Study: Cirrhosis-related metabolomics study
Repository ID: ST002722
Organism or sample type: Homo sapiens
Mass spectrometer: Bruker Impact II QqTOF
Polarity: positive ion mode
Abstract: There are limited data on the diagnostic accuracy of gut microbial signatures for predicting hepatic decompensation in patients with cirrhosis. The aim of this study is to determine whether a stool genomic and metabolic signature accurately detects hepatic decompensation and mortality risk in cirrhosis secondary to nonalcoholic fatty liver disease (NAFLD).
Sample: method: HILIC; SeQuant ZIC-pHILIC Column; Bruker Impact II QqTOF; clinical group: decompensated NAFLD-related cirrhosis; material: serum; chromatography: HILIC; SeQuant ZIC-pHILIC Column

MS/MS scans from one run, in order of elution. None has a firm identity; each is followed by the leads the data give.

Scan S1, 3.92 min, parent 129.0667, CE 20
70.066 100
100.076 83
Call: [M+H]+ of C5H8N2O2; best candidate, uncertain: 5,6-dihydro thymine, CC1CNC(=O)NC1=O. This scan alone may not settle the call.
Assigned peaks: m/z 70.066 C4H8N+ loss of CHNO2
Candidates for C5H8N2O2 [M+H]+, with the chance of each: 5,6-dihydro thymine, CC1CNC(=O)NC1=O: 0.54 | 1,3-Diazepane-2,4-dione, O=C1CCCNC(=O)N1: 0.05 | not listed: 0.41

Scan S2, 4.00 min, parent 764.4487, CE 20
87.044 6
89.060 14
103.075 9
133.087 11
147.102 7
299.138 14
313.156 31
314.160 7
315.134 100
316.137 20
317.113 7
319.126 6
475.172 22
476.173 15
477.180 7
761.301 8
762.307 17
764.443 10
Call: Small ions: 89.060 C4H9O2+, 87.044 C4H7O2+. No formula scored well. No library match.

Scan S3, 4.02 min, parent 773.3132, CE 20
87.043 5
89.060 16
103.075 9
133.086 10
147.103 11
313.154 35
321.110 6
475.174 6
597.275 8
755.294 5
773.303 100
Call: Small ions: 89.060 C4H9O2+, 87.043 C4H7O2+. Often a marker: 89.060 (polyethylene glycol unit); isomers are possible. No formula scored well. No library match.

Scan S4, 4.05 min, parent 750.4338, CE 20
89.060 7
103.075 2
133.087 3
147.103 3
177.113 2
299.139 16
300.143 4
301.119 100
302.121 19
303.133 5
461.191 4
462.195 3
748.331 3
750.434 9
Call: Small ions: 89.060 C4H9O2+. Candidate ion formulas, none certain: C38H66NNaO10P+ (score 0.11, explains 96%). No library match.

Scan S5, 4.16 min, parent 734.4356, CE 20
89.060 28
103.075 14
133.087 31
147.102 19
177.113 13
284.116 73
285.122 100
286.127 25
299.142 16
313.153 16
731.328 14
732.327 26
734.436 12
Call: Small ions: 89.060 C4H9O2+. Often a marker: 89.060 (polyethylene glycol unit); isomers are possible. Candidate ion formulas, none certain: C36H64NO14+ (score 0.11, explains 86%). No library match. The spectrum may be mixed.

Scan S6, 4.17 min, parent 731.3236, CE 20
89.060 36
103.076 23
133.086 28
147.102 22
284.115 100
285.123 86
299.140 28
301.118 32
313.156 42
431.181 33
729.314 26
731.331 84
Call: Small ions: 89.060 C4H9O2+. Often a marker: 89.060 (polyethylene glycol unit); isomers are possible. Candidate ion formulas, none certain: C33H51N2O16+ (score 0.16, explains 100%). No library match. The spectrum may be mixed.

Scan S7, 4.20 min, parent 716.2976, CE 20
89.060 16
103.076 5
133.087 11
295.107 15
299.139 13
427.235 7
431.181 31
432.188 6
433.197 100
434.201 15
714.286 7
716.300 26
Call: Small ions: 89.060 C4H9O2+. Often a marker: 89.060 (polyethylene glycol unit); isomers are possible. Candidate ion formulas, none certain: C29H50NO19+ (score 0.23, explains 100%). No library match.

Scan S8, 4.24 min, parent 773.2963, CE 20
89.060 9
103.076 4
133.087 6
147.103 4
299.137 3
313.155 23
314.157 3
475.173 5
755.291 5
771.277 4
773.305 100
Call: Losses from the precursor: H2O to 755.291. Small ions: 89.060 C4H9O2+. Often a marker: 89.060 (polyethylene glycol unit); isomers are possible. No formula scored well. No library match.
